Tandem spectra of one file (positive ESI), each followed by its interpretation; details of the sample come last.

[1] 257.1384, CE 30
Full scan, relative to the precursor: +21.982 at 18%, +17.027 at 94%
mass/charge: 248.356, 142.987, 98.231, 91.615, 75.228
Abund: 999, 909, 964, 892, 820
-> Tentative composition C13H21O5+. This ion alone may not settle the call. Some main peaks are unassigned, so the spectrum may be mixed. It comes off at 12.3 min.

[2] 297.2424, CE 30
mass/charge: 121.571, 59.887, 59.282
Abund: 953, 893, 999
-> Tentative composition C18H33O3+. A better scan would help confirm this. Some main peaks are unassigned, so the spectrum may be mixed. The spectrum may be mixed. It comes off at 12.3 min.

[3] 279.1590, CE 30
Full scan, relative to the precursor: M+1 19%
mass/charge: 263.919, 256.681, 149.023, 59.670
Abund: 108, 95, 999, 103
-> Ion formula C16H23O4+; adduct and structure open. A better scan would help confirm this. It comes off at 12.3 min.
Possible structures for C16H22O4 [M+H]+ (probability): Dibutyl phthalate, CCCCOC(=O)c1ccccc1C(=O)OCCCC, p=29%; Diisobutyl phthalate, CC(C)COC(=O)c1ccccc1C(=O)OCC(C)C, p=7%; Octyl hydrogen phthalate, CCCCCCCCOC(=O)c1ccccc1C(=O)O, p=5%; none of these, p=59%
Peak formulas, by exact mass: 149.023 C8H5O3+

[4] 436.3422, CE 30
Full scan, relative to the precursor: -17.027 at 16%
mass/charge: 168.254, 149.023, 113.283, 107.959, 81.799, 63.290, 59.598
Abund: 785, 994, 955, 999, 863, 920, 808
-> Ion formula C26H46NO4+; adduct and structure open. A better scan would help confirm this. Some main peaks are unassigned, so the spectrum may be mixed. It comes off at 12.3 min.

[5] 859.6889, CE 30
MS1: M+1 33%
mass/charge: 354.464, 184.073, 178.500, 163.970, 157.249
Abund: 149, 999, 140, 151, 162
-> Likely formula C48H92NO8P ([M+NH4]+, ion C48H96N2O8P+). A better scan would help confirm this. It comes off at 12.3 min.
Peak formulas, by exact mass: 184.073 C5H15NO4P+

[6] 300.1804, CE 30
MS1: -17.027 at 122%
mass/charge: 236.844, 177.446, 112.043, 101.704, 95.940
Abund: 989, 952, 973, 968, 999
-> Tentative composition C15H26NO5+. This ion alone may not settle the call. Some main peaks are unassigned, so the spectrum may be mixed. It comes off at 12.3 min.

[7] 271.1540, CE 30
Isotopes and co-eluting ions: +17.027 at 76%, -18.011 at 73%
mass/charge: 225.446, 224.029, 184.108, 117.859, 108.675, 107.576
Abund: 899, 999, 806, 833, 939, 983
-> Tentative composition C14H23O5+. This ion alone may not settle the call. Some main peaks are unassigned, so the spectrum may be mixed. It comes off at 12.3 min.

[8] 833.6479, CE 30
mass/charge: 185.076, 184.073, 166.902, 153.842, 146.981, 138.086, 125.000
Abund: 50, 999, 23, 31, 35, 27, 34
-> Tentative composition C47H91N2NaO6P+. It comes off at 12.3 min.

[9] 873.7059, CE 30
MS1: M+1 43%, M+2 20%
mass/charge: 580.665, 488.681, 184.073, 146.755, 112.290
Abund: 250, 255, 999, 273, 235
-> Tentative composition C49H98N2O8P+. It comes off at 12.3 min.

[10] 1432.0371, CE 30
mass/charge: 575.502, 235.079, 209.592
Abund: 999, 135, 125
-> Tentative composition C78H149N2O16P2+. This ion alone may not settle the call. Some main peaks are unassigned, so the spectrum may be mixed. It comes off at 12.3 min.

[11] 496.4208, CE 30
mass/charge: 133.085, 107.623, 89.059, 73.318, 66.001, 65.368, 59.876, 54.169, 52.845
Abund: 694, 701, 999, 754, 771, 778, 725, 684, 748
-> Tentative composition C26H58NO7+. Some main peaks are unassigned, so the spectrum may be mixed. It comes off at 12.3 min.

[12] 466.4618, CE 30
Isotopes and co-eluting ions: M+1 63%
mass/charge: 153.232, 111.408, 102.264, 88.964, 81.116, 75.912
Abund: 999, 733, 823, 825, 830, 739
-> Tentative composition C30H60NO2+. A better scan would help confirm this. Some main peaks are unassigned, so the spectrum may be mixed. It comes off at 12.3 min.

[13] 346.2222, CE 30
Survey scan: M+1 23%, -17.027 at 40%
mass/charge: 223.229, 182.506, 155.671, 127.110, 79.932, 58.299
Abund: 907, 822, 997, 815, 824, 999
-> Tentative composition C17H32NO6+. A better scan would help confirm this. Some main peaks are unassigned, so the spectrum may be mixed. It comes off at 12.3 min.

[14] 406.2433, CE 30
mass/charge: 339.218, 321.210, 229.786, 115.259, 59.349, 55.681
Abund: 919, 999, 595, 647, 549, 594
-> Tentative composition C19H36NO8+. A better scan would help confirm this. Some main peaks are unassigned, so the spectrum may be mixed. The spectrum may be mixed. It comes off at 12.3 min.

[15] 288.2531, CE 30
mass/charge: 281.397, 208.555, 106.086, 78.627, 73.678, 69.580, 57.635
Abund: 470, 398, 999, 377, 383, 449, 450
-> Ion formula C16H34NO3+; adduct and structure open. A better scan would help confirm this. Some main peaks are unassigned, so the spectrum may be mixed. The spectrum may be mixed. It comes off at 12.3 min.

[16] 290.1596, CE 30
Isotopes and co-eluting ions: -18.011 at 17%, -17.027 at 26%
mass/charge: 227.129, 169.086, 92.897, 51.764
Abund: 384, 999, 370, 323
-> Tentative composition C13H24NO6+. It comes off at 12.3 min.

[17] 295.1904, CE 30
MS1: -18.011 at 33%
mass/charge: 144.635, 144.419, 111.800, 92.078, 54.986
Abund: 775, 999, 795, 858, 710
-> Tentative composition C17H27O4+. A better scan would help confirm this. Some main peaks are unassigned, so the spectrum may be mixed. It comes off at 12.3 min.

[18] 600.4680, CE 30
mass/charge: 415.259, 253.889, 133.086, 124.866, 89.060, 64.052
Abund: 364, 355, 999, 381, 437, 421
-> Tentative composition C30H66NO10+. A better scan would help confirm this. It comes off at 12.3 min.

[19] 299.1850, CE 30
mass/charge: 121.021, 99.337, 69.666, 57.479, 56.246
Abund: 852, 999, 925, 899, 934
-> Tentative composition C16H27O5+. This ion alone may not settle the call. Some main peaks are unassigned, so the spectrum may be mixed. The spectrum may be mixed. It comes off at 12.3 min.

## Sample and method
Species: Caenorhabditis elegans
Acquired on: Thermo Orbitrap ID-X Tribrid
Genotype: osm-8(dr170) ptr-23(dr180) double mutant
Time: day 1 adult
Method: positive mode lipidomics, C18
Material: whole worms (day 1 adults)
Medium: NGM plates with OP50, 51 mM NaCl
Sample: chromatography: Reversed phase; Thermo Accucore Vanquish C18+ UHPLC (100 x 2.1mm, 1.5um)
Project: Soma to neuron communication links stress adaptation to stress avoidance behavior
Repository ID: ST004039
